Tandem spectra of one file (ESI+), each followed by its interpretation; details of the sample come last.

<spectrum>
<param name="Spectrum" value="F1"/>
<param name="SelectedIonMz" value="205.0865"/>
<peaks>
  <Peak mz="65.040" intensity="28"/>
  <Peak mz="121.027" intensity="137"/>
  <Peak mz="135.088" intensity="50"/>
  <Peak mz="145.000" intensity="28"/>
  <Peak mz="149.024" intensity="999" label="C8H5O3+ loss of C4H8"/>
  <Peak mz="160.069" intensity="22"/>
  <Peak mz="162.122" intensity="44"/>
  <Peak mz="169.967" intensity="30"/>
  <Peak mz="170.082" intensity="37"/>
</peaks>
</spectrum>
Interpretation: Likely Monobutyl phthalate, CCCCOC(=O)c1ccccc1C(=O)O or a close isomer (C12H14O4, [M+H-H2O]+). It comes off at 5 s.
Candidates for C12H14O4 [M+H-H2O]+, with the chance of each: 38% Monobutyl phthalate, CCCCOC(=O)c1ccccc1C(=O)O | 62% not listed

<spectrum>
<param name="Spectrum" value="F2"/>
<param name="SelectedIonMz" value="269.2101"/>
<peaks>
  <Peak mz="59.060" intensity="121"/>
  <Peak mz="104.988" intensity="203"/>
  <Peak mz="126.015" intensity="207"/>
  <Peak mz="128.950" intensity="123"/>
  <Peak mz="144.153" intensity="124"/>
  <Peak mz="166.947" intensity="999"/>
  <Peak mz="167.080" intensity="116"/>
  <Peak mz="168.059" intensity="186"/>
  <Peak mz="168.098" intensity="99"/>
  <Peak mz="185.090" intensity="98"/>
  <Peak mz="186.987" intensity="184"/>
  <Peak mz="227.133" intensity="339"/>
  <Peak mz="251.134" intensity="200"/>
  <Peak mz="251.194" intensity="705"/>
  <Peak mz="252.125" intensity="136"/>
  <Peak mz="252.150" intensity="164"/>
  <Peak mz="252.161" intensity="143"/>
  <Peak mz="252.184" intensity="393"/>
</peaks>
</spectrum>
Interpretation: Losses from the precursor: NH3 to 252.184. Small ions: 59.060 C2H7N2+. It comes off at 15 s.

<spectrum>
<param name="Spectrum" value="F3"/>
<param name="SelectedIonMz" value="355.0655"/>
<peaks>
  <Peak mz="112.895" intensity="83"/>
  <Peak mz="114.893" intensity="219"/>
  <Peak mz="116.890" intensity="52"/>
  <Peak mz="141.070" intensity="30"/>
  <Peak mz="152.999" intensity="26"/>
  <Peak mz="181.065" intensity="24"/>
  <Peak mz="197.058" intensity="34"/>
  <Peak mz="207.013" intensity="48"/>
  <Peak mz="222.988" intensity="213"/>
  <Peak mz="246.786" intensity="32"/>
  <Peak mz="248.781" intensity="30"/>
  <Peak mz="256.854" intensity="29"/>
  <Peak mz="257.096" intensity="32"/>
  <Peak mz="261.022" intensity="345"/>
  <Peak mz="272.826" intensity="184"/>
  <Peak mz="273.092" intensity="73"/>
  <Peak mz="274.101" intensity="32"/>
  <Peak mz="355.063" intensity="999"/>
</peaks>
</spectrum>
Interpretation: Reads as inorganic or metal-containing ion. It comes off at 22 s.

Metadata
Species: Homo sapiens
Run details: treatment: BSA-oleate; dose: 200 µM oleate for 24 h; medium: delipidated serum DMEM; genotype: non-targeting shRNA control; material: HuH-7_Lok liver cell line cells; strain: HuH-7_Lok
Project: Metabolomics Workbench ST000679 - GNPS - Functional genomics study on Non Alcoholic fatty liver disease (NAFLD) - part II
Keywords: Metabolomics Workbench, ST000679, MS analysis
MassIVE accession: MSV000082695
